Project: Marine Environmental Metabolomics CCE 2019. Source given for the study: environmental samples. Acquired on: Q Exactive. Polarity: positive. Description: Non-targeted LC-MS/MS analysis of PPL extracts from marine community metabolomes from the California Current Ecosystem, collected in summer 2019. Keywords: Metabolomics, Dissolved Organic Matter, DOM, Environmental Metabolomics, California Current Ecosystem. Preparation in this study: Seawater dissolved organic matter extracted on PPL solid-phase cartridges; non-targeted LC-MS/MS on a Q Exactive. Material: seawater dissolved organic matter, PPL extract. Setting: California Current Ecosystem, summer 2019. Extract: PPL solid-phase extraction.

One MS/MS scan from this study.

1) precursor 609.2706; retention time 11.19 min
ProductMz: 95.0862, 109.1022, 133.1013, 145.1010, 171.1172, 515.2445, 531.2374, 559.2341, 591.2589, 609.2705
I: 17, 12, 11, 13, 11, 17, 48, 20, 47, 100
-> Best ion formula, uncertain: C35H37N4O6+.
Assigned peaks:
95.0862: C7H11+
109.1022: C8H13+
171.1172: C13H15+
531.2374: C30H33N3O6+•
559.2341: C34H31N4O4+
609.2705: precursor
